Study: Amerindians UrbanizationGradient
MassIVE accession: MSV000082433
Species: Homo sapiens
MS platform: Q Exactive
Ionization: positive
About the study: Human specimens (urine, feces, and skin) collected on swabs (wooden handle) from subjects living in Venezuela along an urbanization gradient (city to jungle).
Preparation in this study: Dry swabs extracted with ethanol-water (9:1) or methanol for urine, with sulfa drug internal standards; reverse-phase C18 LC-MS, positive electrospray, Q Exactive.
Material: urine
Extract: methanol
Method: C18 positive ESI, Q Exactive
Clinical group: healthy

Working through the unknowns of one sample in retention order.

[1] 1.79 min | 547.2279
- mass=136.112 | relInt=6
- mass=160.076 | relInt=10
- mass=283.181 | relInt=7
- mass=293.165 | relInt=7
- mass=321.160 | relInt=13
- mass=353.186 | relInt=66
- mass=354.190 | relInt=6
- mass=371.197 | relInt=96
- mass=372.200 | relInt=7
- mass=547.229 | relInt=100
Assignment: Ion formula probably C27H35N2O10+. (p = 0.89).
Peak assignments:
136.112: C9H14N+
160.076: C10H10NO+
283.181: C18H23N2O+
293.165: C19H21N2O+
321.160: C20H21N2O2+
353.186: C21H25N2O3+
371.197: C21H27N2O4+
547.229: precursor

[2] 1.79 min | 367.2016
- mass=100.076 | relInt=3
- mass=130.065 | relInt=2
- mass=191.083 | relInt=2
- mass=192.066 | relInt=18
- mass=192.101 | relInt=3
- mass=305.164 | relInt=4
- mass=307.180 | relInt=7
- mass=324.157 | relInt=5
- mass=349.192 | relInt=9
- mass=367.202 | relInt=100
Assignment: Ion C22H27N2O3+, likely [M+H]+ of C22H26N2O3; structure open. (p = 0.81).
Peak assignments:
100.076: C5H10NO+
130.065: C9H8N+
192.066: C10H10NO3+
192.101: C11H14NO2+
305.164: C20H21N2O+
307.180: C20H23N2O+
349.192: C22H25N2O2+
367.202: precursor

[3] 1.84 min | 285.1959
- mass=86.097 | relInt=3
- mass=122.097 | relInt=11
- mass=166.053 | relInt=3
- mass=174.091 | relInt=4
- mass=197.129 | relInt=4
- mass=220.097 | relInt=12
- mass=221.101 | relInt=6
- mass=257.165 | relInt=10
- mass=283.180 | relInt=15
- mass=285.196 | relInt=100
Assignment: Precursor loses C2H4 to 257.165. Low-mass fragments fit 122.097 C8H12N+, 86.097 C5H12N+.

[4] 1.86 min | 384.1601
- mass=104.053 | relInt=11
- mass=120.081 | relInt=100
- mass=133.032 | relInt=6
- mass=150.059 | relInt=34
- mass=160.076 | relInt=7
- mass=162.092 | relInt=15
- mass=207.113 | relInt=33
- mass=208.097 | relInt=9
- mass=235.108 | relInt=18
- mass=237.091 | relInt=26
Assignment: Likely Phe-Ser-Met, CSCCC(NC(=O)C(CO)NC(=O)C(N)Cc1ccccc1)C(=O)O or a close isomer (C17H25N3O5S, [M+H]+). Class: Polypeptides. (p = 0.73).
Peak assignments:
104.053: C4H10NS+
120.081: C8H10N+
133.032: C5H9O2S+
150.059: C5H12NO2S+
160.076: C10H10NO+
162.092: C10H12NO+
207.113: C11H15N2O2+
208.097: C11H14NO3+
235.108: C12H15N2O3+
Chance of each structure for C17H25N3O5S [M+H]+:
Phe-Ser-Met, CSCCC(NC(=O)C(CO)NC(=O)C(N)Cc1ccccc1)C(=O)O 0.73
something else 0.27

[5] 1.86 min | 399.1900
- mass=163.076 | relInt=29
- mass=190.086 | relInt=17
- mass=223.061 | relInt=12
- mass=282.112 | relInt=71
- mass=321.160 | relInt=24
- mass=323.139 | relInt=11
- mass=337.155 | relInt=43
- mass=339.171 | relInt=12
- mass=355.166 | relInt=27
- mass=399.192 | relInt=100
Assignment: Ion formula probably C22H27N2O5+. This scan alone may not settle the call. (p = 0.66).
Peak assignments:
163.076: C10H11O2+
190.086: C11H12NO2+
223.061: C11H11O5+
282.112: C17H16NO3+
321.160: C20H21N2O2+
323.139: C19H19N2O3+
337.155: C20H21N2O3+
339.171: C20H23N2O3+
355.166: C20H23N2O4+
399.192: precursor

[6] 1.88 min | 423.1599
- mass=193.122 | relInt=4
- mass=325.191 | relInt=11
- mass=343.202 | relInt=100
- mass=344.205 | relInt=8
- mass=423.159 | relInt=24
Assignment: Precursor loses SO3 to 343.202. Candidate ion formulas, none certain: C20H27N2O6S+ 0.11.

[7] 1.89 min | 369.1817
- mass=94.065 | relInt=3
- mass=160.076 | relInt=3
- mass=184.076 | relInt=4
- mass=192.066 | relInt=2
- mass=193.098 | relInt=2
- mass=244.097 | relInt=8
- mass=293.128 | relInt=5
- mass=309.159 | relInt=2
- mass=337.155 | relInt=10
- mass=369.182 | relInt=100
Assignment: Precursor loses CH4O to 337.155, C2H4O2 to 309.159. Candidate ion formulas, none certain: C21H25N2O4+ 0.79. If right, neutral C21H24N2O4, [M+H]+. Under C21H25N2O4+: fragments: 337.155 C20H21N2O3+, 309.159 C19H21N2O2+, 293.128 C18H17N2O2+, 244.097 C14H14NO3+, 193.098 C10H13N2O2+, 192.066 C10H10NO3+, 184.076 C12H10NO+, 160.076 C10H10NO+, 94.065 C6H8N+. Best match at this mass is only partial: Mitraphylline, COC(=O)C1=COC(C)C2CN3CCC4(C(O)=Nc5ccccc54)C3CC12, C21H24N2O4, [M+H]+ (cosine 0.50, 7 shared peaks).

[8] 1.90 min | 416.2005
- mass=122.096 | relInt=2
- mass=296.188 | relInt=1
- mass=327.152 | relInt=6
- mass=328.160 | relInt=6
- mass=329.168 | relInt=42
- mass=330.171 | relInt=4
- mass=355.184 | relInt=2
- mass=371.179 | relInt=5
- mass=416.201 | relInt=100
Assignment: Precursor loses CH3NO to 371.179. Candidate ion formulas, none certain: C22H30N3O3S+ 0.78. If right, neutral C22H29N3O3S, [M+H]+. Under C22H30N3O3S+: fragments: 371.179 C21H27N2O2S+, 329.168 C19H25N2OS+, 327.152 C19H23N2OS+, 122.096 C8H12N+.

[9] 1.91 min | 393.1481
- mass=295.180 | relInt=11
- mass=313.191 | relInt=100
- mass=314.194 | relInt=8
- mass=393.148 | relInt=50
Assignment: Precursor loses SO3 to 313.191. Candidate ion formulas, none certain: C19H25N2O5S+ 0.31.

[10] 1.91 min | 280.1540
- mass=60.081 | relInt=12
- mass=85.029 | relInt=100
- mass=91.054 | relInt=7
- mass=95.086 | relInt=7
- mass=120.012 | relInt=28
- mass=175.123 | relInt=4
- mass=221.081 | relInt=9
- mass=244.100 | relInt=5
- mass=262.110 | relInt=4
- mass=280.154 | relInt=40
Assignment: Ion formula probably C15H22NO4+. Class: Fatty Acyls. (p = 0.82).
Peak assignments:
60.081: C3H10N+
85.029: C4H5O2+
91.054: C7H7+
95.086: C7H11+
221.081: C12H13O4+
280.154: precursor

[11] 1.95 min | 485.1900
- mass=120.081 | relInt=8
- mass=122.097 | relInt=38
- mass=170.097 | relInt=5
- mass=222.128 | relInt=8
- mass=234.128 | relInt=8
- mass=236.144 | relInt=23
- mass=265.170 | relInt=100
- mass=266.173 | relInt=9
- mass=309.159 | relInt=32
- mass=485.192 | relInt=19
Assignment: Precursor loses C6H8O6 to 309.159. Low-mass fragments fit 122.097 C8H12N+, 120.081 C8H10N+.

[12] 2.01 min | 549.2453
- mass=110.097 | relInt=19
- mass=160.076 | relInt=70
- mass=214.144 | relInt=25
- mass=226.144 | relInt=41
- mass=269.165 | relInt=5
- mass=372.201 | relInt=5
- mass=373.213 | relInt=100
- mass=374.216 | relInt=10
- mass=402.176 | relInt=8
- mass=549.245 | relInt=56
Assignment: Ion formula probably C27H37N2O10+. (p = 0.83).
Peak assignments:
110.097: C7H12N+
160.076: C10H10NO+
214.144: C11H20NO3+
226.144: C12H20NO3+
269.165: C17H21N2O+
372.201: C18H30NO7+
373.213: C21H29N2O4+
402.176: C18H28NO9+
549.245: precursor

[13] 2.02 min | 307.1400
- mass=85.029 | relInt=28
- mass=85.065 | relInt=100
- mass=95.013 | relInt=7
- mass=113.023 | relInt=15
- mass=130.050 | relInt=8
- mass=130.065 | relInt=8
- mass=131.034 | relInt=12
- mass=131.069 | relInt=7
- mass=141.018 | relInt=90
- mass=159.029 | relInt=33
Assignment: Low-mass fragments fit 130.065 C9H8N+, 130.050 C5H8NO3+, 113.023 C5H5O3+, 95.013 C5H3O2+, 85.029 C4H5O2+.

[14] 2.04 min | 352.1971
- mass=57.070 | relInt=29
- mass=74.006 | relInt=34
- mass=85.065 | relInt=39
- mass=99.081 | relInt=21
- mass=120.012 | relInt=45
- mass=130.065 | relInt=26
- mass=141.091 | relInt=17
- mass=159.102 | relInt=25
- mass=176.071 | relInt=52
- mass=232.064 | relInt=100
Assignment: Low-mass fragments fit 159.102 C8H15O3+, 130.065 C9H8N+, 57.070 C4H9+.

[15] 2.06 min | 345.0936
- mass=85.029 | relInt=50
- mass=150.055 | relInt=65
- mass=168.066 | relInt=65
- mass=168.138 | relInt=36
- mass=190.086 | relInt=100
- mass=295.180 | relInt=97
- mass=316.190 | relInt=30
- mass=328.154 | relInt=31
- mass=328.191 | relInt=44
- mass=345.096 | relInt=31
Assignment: Low-mass fragments fit 85.029 C4H5O2+.
